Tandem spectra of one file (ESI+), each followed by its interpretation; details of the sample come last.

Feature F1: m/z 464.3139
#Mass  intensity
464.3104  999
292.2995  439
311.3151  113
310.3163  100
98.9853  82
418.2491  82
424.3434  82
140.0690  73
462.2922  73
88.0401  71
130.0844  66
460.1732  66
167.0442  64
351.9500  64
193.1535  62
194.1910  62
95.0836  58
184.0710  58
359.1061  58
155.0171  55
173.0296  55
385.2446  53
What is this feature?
Composition C23H47NO6P+; not identified further. This scan alone may not settle the call. Observed at 6.3 min.

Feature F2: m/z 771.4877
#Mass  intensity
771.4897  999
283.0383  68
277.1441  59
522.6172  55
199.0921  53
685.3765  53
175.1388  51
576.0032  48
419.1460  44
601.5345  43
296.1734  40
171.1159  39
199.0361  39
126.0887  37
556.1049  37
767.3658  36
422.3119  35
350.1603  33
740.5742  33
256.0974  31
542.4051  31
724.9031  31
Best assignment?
Tentative composition C40H72N2O10P+. This scan alone may not settle the call. Observed at 6.2 min.

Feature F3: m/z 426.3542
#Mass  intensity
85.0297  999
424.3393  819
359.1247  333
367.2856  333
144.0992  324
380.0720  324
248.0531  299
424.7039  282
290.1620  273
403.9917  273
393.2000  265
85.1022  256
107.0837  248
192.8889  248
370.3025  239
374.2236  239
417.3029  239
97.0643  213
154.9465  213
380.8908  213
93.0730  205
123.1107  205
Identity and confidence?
Fragments with one fitting formula: 85.1022 C6H13+, 85.0297 C4H5O2+. Observed at 6.4 min.

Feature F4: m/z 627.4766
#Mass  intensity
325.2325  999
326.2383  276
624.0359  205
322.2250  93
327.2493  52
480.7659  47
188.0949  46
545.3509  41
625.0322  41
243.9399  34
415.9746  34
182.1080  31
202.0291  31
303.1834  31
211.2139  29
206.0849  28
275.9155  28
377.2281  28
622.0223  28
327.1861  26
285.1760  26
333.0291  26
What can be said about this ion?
Tentative composition C34H68NaO8+. This scan alone may not settle the call. Observed at 6.4 min.

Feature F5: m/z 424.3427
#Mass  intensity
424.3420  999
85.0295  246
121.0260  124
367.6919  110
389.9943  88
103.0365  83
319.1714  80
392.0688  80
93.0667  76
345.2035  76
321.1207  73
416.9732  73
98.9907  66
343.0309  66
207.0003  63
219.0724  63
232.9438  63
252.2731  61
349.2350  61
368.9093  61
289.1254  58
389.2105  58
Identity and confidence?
Tentative composition C25H46NO4+. This scan alone may not settle the call. Observed at 5.9 min.

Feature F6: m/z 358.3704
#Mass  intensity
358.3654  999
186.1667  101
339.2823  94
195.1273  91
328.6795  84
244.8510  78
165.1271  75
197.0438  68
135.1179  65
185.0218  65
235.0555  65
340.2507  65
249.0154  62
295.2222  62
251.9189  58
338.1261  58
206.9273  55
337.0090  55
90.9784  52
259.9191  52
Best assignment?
Tentative composition C22H48NO2+. This scan alone may not settle the call. Observed at 6.4 min.

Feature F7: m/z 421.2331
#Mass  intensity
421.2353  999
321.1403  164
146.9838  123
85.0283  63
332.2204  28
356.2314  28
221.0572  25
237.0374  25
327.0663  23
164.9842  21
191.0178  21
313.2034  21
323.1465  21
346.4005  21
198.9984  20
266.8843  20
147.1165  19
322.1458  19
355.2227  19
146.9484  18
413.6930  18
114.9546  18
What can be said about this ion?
Composition C18H39NaO7P+; not identified further. Observed at 5.9 min.

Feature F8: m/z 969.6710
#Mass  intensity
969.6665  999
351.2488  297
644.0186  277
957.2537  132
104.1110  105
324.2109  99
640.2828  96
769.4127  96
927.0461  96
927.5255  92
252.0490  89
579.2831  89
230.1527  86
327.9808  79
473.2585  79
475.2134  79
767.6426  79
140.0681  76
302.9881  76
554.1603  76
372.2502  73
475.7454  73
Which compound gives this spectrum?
Tentative composition C48H98NaO17+. This ion alone may not settle the call. Observed at 6.4 min.

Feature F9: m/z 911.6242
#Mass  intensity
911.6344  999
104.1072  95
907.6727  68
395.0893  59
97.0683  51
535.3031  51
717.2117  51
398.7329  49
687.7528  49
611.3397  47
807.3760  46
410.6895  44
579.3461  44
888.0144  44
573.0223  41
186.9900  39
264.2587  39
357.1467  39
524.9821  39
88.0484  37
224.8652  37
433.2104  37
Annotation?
Tentative composition C45H92NaO16+. This ion alone may not settle the call. Observed at 6.2 min.

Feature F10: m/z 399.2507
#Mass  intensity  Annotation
299.1622  999  C12H28O6P+ (piece *OP(=O)(OCCOCCCC)OCCOCCCC)
199.0741  626
399.2499  409
101.0965  304  C6H13O+ (piece *CCOCCCC)
329.9537  57
85.0275  56  C4H5O2+
243.1031  52
227.1094  51
339.2539  51
313.2790  42
179.0474  41  C6H12O4P+
295.9800  41
212.9031  39
83.0804  38
300.1558  38
124.9878  37
225.0832  37
373.0755  37
341.2399  36
248.0388  35
374.1206  34
357.0014  33
Best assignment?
Likely Tri(butoxyethyl)phosphate, CCCCOCCOP(=O)(OCCOCCCC)OCCOCCCC (C18H39O7P, [M+H]+). Observed at 6.0 min.
Structure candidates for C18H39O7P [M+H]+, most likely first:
0.90 Tri(butoxyethyl)phosphate, CCCCOCCOP(=O)(OCCOCCCC)OCCOCCCC
0.10 none of these

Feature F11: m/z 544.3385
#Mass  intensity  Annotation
544.3370  999  C26H52NNaO7P+ precursor
485.2647  601  C23H43NaO7P+ (C3H9N lost)
104.1075  347  C5H14NO+
486.2719  232
339.2924  166
146.9839  141  C4H4O4P+
86.0968  120  C5H12N+
184.0738  114
541.3458  93
292.2448  77
167.0763  75
385.2068  75
324.1445  70
447.1363  70
375.2570  68
526.2739  68
541.2712  66
451.2108  64
211.9780  61
227.0045  59
346.9706  59
435.5237  57
Best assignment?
Composition C26H52NNaO7P+; not identified further. Likely class: Glycerophospholipids. Observed at 6.3 min.

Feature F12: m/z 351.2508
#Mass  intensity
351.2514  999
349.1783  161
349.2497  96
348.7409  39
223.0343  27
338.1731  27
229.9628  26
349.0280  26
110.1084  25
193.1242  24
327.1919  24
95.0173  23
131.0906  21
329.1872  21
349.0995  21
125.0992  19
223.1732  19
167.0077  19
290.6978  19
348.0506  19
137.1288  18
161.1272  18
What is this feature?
Composition C19H36NaO4+; not identified further. This ion alone may not settle the call. Observed at 6.5 min.

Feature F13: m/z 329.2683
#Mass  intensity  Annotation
237.2203  999  C16H29O+ (C3H8O3 lost)
219.2107  696  C16H27+
311.2565  646  C19H35O3+ (H2O lost)
329.2683  258  C19H37O4+ precursor
109.1023  208  C8H13+
135.1153  208
238.2277  197
123.1167  190  C9H15+
81.0728  174
111.0798  174  C7H11O+
137.1329  154  C10H17+
121.1006  145  C9H13+
125.1342  134
255.2299  134
75.0411  131
93.0690  120  C7H9+
221.2179  116
310.3200  113
119.0869  104  C9H11+
220.2160  95
95.0866  86  C7H11+
149.1310  86
Annotation?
Probably MG 16:1, C19H36O4, as [M+H]+. Observed at 6.5 min.

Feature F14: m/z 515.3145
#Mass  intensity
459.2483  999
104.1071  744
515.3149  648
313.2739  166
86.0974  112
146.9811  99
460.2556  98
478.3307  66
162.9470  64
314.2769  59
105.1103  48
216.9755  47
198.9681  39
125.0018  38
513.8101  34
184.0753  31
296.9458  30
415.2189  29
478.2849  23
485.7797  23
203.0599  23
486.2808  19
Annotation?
Fragments with one fitting formula: 104.1071 C5H14NO+, 86.0974 C5H12N+. Observed at 6.1 min.

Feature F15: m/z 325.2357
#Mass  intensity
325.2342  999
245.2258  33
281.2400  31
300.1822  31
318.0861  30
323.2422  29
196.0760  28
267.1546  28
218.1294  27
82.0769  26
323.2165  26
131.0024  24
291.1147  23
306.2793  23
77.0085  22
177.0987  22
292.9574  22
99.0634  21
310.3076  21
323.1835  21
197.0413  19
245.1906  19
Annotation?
Composition C17H34NaO4+; not identified further. This ion alone may not settle the call. Observed at 6.4 min.

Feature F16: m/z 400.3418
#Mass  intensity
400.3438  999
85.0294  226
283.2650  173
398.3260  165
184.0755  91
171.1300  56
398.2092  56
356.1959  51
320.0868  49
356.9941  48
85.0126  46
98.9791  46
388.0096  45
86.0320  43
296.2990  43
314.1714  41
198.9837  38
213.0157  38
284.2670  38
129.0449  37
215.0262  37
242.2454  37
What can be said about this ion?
Fragments with one fitting formula: 85.0294 C4H5O2+. Candidate ion formulas, none certain: C23H46NO4+, score 0.31. Observed at 6.2 min.

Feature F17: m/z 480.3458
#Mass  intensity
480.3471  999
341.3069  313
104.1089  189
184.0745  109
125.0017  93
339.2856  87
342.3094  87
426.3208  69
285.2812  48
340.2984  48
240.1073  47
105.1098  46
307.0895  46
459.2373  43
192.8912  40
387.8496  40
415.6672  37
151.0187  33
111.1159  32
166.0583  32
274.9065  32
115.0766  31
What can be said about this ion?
Tentatively the lipid LPC O-16:1 (C24H50NO6P, [M+H]+). Observed at 6.4 min.

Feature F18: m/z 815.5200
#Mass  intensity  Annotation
184.0738  999  C5H15NO4P+
813.6926  267
815.5158  164  C42H76N2O11P+ precursor
124.9999  56  C2H6O4P+
86.0962  46  C5H12N+
518.3197  34
279.1597  21
472.9464  21
274.0893  20
407.0318  20
780.9185  20
674.8774  19
729.3837  19
753.0967  19
495.2229  19
185.0655  17
220.9946  17
419.1866  17
518.1621  17
166.0555  17
459.2572  16
624.8768  16
What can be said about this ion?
Tentative composition C42H76N2O11P+. Likely class: Glycerophospholipids. Observed at 6.2 min.

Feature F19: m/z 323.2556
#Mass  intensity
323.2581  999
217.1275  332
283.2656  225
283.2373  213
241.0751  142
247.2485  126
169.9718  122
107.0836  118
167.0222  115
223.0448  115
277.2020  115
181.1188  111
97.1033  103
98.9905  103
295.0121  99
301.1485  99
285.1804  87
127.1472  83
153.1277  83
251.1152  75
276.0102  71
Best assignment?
Tentative composition C20H35O3+. This scan alone may not settle the call. Observed at 6.4 min.

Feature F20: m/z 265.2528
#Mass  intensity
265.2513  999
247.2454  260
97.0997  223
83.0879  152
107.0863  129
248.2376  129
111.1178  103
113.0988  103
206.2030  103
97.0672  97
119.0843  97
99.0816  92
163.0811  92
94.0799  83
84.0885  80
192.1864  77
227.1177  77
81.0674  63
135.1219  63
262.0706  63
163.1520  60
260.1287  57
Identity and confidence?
Composition C18H33O+; not identified further. Observed at 6.3 min.

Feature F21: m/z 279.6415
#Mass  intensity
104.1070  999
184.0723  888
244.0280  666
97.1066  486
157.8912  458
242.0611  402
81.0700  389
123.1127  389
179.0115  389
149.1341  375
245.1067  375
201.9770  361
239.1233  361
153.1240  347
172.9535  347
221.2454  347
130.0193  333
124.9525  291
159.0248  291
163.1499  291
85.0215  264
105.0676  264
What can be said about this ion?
No annotation. Observed at 5.9 min.

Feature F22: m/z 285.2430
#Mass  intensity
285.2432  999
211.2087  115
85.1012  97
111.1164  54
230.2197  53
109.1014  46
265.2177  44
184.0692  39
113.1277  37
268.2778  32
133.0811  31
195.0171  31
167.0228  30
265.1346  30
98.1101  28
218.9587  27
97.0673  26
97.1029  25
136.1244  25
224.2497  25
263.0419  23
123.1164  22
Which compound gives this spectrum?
Ion C17H33O3+, likely [M+H]+ of C17H32O3; structure open. Observed at 6.3 min.

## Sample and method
Species: Homo sapiens
Instrument: impact
Clinical group: healthy
Time: day 0
Extract: ethanol-water (9:1)
Material: feces
Method: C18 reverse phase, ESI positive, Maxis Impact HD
Title: Malawi Legume Study
